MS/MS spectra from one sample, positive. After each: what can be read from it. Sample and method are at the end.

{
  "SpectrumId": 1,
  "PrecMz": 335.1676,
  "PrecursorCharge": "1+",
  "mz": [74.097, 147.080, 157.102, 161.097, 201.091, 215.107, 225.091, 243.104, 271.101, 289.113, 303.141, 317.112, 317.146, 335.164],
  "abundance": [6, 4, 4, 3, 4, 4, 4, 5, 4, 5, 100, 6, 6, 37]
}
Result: Precursor loses CH4O to 303.141. Fragments with one fitting formula: 74.097 C4H12N+. Formula: undetermined. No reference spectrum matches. RT 142 s.

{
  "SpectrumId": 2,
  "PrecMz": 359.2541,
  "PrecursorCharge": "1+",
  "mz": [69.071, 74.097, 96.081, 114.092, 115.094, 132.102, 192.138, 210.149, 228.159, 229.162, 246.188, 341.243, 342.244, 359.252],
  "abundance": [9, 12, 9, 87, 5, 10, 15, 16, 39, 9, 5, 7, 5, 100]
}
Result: Fragments with one fitting formula: 114.092 C6H12NO+, 96.081 C6H10N+, 74.097 C4H12N+, 69.071 C5H9+. Formula: undetermined. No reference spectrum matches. RT 151 s.

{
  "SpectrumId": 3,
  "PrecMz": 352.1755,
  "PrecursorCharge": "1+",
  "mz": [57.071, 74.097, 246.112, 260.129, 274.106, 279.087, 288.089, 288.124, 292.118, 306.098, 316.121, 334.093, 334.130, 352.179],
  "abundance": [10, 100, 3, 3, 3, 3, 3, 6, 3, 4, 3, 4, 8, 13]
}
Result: Formula candidates: C18H26NO6+ (score 0.63, explains 53%). Assuming C18H26NO6+: fragment formulas: 288.124 C16H18NO4+, 57.071 C4H9+. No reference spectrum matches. RT 154 s.

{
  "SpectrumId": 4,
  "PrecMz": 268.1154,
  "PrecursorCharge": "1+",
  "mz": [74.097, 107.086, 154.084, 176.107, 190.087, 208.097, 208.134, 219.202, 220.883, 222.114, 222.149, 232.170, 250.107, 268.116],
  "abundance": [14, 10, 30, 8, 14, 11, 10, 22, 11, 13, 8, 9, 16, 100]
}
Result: Ion C11H19NNaO5+, likely [M+Na]+ of C11H19NO5; structure open. A better scan would help confirm this. RT 157 s.
Assigned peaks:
268.116 precursor
208.097 C11H14NO3+ (H5NaO2 lost)
190.087 C11H12NO2+ (H7NaO3 lost)
176.107 C11H14NO+ (H5NaO4 lost)
154.084 C6H13NNaO2+
107.086 C8H11+
74.097 C4H12N+

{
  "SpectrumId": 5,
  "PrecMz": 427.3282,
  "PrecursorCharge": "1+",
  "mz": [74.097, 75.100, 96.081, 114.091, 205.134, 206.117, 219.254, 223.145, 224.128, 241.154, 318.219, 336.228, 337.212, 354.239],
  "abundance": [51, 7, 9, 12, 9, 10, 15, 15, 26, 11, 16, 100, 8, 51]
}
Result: Tentative composition C22H43N4O4+. This ion alone may not settle the call. RT 162 s.
Assigned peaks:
354.239 C18H32N3O4+ (C4H11N lost)
224.128 C12H18NO3+
223.145 C12H19N2O2+
205.134 C12H17N2O+
114.091 C6H12NO+
96.081 C6H10N+
74.097 C4H12N+

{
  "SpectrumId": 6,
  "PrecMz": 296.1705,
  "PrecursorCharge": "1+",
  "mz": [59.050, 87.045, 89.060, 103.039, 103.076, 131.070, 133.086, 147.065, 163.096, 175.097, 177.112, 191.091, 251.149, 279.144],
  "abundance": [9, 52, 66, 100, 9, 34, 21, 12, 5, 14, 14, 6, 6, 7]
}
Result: [M+NH4]+ of C12H22O7; best candidate, uncertain: 1,4,7,10,13,16-hexaoxacyclooctadecan-2-one, O=C1COCCOCCOCCOCCOCCO1. RT 171 s.
Chance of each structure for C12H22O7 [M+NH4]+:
66% 1,4,7,10,13,16-hexaoxacyclooctadecan-2-one, O=C1COCCOCCOCCOCCOCCO1
34% other
Assigned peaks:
279.144 C12H23O7+ (NH3 lost)
251.149 C11H23O6+ (CH3NO lost)
191.091 C8H15O5+
177.112 C8H17O4+
175.097 C8H15O4+
163.096 C7H15O4+
147.065 C6H11O4+
133.086 C6H13O3+
131.070 C6H11O3+
103.076 C5H11O2+
103.039 C4H7O3+
89.060 C4H9O2+
87.045 C4H7O2+
59.050 C3H7O+

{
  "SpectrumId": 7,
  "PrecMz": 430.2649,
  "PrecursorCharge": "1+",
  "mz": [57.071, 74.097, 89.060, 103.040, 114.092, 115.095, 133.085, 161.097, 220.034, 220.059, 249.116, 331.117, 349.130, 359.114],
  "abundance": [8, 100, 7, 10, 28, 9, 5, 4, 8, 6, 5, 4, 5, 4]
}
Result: Tentative composition C18H40NO10+. RT 178 s.
Assigned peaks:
103.040 C4H7O3+
89.060 C4H9O2+
57.071 C4H9+

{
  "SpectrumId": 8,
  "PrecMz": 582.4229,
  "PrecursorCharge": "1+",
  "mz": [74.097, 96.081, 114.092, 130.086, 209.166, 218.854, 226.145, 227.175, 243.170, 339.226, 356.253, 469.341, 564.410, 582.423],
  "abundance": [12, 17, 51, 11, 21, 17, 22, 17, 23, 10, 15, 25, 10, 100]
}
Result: Tentative composition C30H56N5O6+. RT 186 s.
Assigned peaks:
582.423 precursor
243.170 C12H23N2O3+
226.145 C12H20NO3+
209.166 C12H21N2O+
130.086 C6H12NO2+
114.092 C6H12NO+
96.081 C6H10N+
74.097 C4H12N+

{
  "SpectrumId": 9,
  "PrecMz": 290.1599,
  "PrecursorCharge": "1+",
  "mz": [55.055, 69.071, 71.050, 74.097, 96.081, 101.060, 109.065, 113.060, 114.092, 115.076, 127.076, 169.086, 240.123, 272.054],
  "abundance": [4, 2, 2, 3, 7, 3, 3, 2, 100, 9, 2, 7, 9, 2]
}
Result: Ion C13H24NO6+, likely [M+H]+ of C13H23NO6; structure open. RT 187 s.
Assigned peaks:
240.123 C12H18NO4+ (CH6O2 lost)
169.086 C9H13O3+
115.076 C6H11O2+
114.092 C6H12NO+
96.081 C6H10N+

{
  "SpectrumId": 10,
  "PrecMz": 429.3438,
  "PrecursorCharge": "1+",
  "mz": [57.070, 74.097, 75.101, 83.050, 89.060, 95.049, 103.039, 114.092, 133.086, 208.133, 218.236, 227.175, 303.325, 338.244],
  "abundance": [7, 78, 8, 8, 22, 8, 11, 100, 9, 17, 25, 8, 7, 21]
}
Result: Fragments with one fitting formula: 133.086 C6H13O3+, 114.092 C6H12NO+, 103.039 C4H7O3+, 95.049 C6H7O+, 89.060 C4H9O2+, 83.050 C5H7O+, 74.097 C4H12N+, 57.070 C4H9+. Often a marker: 89.060 (polyethylene glycol unit); isomers are possible. Formula candidates: C22H45N4O4+ (score 0.13, explains 66%). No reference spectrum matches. RT 188 s.

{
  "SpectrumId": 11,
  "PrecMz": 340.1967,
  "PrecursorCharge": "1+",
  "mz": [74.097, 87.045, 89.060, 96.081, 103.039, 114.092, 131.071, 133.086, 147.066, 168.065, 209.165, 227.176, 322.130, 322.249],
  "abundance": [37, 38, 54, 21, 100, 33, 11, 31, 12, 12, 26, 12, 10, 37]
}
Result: Formula candidates: C14H30NO8+ (score 0.62, explains 68%). Assuming C14H30NO8+: fragments: 168.065 C8H10NO3+, 147.066 C6H11O4+, 133.086 C6H13O3+, 131.071 C6H11O3+, 103.039 C4H7O3+, 89.060 C4H9O2+, 87.045 C4H7O2+. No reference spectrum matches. RT 197 s.

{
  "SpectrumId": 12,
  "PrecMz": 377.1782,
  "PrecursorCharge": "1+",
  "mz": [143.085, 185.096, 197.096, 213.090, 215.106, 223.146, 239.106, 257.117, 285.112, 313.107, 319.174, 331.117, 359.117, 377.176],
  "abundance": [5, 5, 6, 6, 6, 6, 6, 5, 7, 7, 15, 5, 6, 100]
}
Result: Formula: undetermined. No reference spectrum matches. RT 199 s.

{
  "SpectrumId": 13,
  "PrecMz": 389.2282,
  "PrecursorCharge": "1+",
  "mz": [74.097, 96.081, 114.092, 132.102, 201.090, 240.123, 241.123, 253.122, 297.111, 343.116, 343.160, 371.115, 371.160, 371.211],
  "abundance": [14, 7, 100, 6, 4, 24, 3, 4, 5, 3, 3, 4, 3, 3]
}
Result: Ion C18H33N2O7+, likely [M+H]+ of C18H32N2O7; structure open. A better scan would help confirm this. RT 205 s.
Assigned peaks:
132.102 C6H14NO2+
114.092 C6H12NO+
96.081 C6H10N+
74.097 C4H12N+

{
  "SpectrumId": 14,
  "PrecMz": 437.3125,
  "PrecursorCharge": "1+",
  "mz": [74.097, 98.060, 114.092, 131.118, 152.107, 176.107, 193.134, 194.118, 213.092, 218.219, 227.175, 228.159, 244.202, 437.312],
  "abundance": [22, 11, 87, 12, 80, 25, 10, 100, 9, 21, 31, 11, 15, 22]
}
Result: Ion C23H41N4O4+, likely [M+H]+ of C23H40N4O4; structure open. RT 210 s.
Assigned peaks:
437.312 precursor
244.202 C12H26N3O2+
227.175 C12H23N2O2+
213.092 C14H13O2+
194.118 C11H16NO2+
193.134 C11H17N2O+
176.107 C11H14NO+
152.107 C9H14NO+
131.118 C6H15N2O+
114.092 C6H12NO+
98.060 C5H8NO+
74.097 C4H12N+

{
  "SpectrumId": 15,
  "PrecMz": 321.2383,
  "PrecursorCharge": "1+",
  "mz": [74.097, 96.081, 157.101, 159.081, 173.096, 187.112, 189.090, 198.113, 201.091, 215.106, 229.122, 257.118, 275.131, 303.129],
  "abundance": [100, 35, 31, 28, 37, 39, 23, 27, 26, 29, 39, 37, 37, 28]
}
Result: Fragments with one fitting formula: 96.081 C6H10N+, 74.097 C4H12N+. Formula: undetermined. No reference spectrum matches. RT 213 s.

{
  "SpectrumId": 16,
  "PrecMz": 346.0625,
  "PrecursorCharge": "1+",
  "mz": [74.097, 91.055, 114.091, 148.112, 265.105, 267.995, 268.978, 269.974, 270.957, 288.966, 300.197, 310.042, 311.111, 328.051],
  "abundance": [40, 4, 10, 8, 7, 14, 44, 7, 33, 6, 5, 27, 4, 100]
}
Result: Precursor loses 2 H2O to 310.042. Fragments with one fitting formula: 114.091 C6H12NO+, 74.097 C4H12N+. Formula: undetermined. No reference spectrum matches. RT 215 s.

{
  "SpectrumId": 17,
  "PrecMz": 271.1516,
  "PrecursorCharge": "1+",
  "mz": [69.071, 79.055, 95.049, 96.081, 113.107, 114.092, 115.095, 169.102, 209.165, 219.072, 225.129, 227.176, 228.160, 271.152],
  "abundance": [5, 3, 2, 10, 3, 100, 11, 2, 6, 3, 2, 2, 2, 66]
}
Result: Fragments with one fitting formula: 114.092 C6H12NO+, 96.081 C6H10N+. Formula: undetermined. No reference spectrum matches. RT 219 s.

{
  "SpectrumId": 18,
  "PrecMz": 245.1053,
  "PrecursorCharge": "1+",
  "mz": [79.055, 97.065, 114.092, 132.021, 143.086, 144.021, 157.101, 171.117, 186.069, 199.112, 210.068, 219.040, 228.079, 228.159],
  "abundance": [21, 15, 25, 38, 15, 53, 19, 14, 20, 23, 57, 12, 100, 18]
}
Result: Precursor loses NH3 to 228.079, H2O + NH3 to 210.068. Formula candidates: C11H18ClN2O2+ (score 0.54, explains 50%); C12H18KN2O+ (score 0.10, explains 65%). If right, neutral C11H17ClN2O2, [M+H]+. Assuming C11H18ClN2O2+: fragments: 228.079 C11H15ClNO2+, 210.068 C11H13ClNO+, 186.069 C9H13ClNO+, 144.021 C6H7ClNO+, 143.086 C11H11+, 132.021 C5H7ClNO+, 114.092 C6H12NO+, 97.065 C6H9O+, 79.055 C6H7+. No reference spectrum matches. RT 225 s.

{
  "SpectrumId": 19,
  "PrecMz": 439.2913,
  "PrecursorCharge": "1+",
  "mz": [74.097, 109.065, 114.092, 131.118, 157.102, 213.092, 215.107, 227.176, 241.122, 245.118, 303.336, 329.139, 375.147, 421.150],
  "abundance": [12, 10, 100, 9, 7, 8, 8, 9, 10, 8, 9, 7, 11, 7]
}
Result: Fragments with one fitting formula: 157.102 C12H13+, 131.118 C6H15N2O+, 114.092 C6H12NO+, 109.065 C7H9O+. Formula candidates: C22H39N4O5+ (score 0.10, explains 68%). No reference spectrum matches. RT 228 s.

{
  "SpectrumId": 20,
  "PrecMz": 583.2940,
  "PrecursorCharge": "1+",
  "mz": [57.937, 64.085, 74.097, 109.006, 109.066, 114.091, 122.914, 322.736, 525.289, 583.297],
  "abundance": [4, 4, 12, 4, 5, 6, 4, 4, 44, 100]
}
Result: Fragments with one fitting formula: 114.091 C6H12NO+, 74.097 C4H12N+. Formula: undetermined. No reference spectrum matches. RT 232 s.

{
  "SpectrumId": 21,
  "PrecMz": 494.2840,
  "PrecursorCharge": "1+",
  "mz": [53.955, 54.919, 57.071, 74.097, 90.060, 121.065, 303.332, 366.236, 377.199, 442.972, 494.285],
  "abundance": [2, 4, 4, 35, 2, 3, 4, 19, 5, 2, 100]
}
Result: Ion C23H41N3NaO7+, likely [M+Na]+ of C23H41N3O7; structure open. This ion alone may not settle the call. RT 235 s.
Assigned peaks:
494.285 precursor
121.065 C8H9O+
74.097 C4H12N+
57.071 C4H9+

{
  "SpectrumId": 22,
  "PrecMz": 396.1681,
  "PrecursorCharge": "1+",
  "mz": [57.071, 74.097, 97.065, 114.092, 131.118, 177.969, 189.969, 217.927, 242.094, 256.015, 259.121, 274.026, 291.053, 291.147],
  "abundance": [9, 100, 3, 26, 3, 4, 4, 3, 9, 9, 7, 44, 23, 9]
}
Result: Fragments with one fitting formula: 114.092 C6H12NO+, 74.097 C4H12N+. Formula: undetermined. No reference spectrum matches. RT 237 s.

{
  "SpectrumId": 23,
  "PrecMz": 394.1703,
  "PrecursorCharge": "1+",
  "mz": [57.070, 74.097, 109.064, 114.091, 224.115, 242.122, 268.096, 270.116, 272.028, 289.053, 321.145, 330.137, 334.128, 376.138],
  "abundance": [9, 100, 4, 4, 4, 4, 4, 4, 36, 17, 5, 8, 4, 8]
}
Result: Fragments with one fitting formula: 74.097 C4H12N+, 57.070 C4H9+. Formula: undetermined. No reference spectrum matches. RT 238 s.

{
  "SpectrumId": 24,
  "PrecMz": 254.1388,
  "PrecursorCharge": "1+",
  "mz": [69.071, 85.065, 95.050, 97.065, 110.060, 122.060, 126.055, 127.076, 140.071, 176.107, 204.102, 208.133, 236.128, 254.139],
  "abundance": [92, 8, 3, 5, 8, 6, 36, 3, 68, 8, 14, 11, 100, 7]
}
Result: Ion C13H20NO4+, likely [M+H]+ of C13H19NO4; structure open. RT 246 s.
Assigned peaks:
254.139 precursor
236.128 C13H18NO3+ (H2O lost)
208.133 C12H18NO2+ (CH2O2 lost)
204.102 C12H14NO2+ (CH6O2 lost)
176.107 C11H14NO+ (C2H6O3 lost)
140.071 C7H10NO2+
126.055 C6H8NO2+
122.060 C7H8NO+
110.060 C6H8NO+
97.065 C6H9O+
85.065 C5H9O+
69.071 C5H9+

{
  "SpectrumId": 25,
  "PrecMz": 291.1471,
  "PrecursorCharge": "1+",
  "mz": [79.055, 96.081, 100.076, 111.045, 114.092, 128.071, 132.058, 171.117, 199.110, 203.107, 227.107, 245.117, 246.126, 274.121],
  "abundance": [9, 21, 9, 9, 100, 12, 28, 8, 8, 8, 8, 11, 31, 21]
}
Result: Precursor loses NH3 to 274.121, CH3NO to 246.126. Fragments with one fitting formula: 171.117 C13H15+, 128.071 C6H10NO2+, 114.092 C6H12NO+, 111.045 C6H7O2+, 100.076 C5H10NO+, 96.081 C6H10N+, 79.055 C6H7+. Formula candidates: C17H20N2NaO+ (score 0.13, explains 64%); C14H24KN2O2+ (score 0.10, explains 77%); C13H24ClN2O3+ (score 0.10, explains 69%). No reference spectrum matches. RT 253 s.

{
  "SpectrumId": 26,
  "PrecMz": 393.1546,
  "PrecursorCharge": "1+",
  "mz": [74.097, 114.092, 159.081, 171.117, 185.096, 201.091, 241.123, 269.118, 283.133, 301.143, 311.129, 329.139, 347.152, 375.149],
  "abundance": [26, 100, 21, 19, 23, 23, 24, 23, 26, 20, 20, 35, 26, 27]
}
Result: Ion C20H25O8+, likely [M+H]+ of C20H24O8; structure open. RT 253 s.
Assigned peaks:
329.139 C19H21O5+ (CH2O2 + H2O lost)
311.129 C19H19O4+ (CH6O4 lost)
283.133 C18H19O3+
269.118 C17H17O3+
241.123 C16H17O2+
185.096 C13H13O+
171.117 C13H15+
159.081 C11H11O+

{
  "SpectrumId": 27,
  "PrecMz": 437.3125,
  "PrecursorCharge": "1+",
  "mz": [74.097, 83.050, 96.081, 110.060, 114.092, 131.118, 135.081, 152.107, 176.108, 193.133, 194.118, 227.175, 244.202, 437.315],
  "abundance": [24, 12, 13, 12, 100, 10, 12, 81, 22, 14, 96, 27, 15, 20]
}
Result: Ion C23H41N4O4+, likely [M+H]+ of C23H40N4O4; structure open. RT 257 s.
Assigned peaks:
437.315 precursor
244.202 C12H26N3O2+
194.118 C11H16NO2+
193.133 C11H17N2O+
176.108 C11H14NO+
152.107 C9H14NO+
135.081 C9H11O+
131.118 C6H15N2O+
114.092 C6H12NO+
110.060 C6H8NO+
96.081 C6H10N+
83.050 C5H7O+
74.097 C4H12N+

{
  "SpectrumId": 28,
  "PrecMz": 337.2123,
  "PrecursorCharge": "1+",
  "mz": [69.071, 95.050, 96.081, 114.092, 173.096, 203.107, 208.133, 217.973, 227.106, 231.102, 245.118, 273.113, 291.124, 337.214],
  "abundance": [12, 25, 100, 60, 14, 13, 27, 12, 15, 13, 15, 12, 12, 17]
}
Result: Ion C18H29N2O4+, likely [M+H]+ of C18H28N2O4; structure open. A better scan would help confirm this. RT 258 s.
Assigned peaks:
337.214 precursor
245.118 C15H17O3+ (C3H12N2O lost)
227.106 C15H15O2+
208.133 C12H18NO2+
203.107 C13H15O2+
173.096 C12H13O+
114.092 C6H12NO+
96.081 C6H10N+
95.050 C6H7O+
69.071 C5H9+

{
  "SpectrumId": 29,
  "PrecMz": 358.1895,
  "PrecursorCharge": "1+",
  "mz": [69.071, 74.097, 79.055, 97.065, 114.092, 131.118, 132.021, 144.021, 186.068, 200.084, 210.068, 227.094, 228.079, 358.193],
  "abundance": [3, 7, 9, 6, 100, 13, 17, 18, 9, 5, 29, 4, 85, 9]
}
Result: Fragments with one fitting formula: 131.118 C6H15N2O+, 114.092 C6H12NO+, 97.065 C6H9O+, 79.055 C6H7+, 74.097 C4H12N+. Formula candidates: C17H29ClN3O3+ (score 0.13, explains 90%). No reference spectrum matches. RT 265 s.

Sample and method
Source given for the study: environmental samples
Instrument: Q Exactive
Sample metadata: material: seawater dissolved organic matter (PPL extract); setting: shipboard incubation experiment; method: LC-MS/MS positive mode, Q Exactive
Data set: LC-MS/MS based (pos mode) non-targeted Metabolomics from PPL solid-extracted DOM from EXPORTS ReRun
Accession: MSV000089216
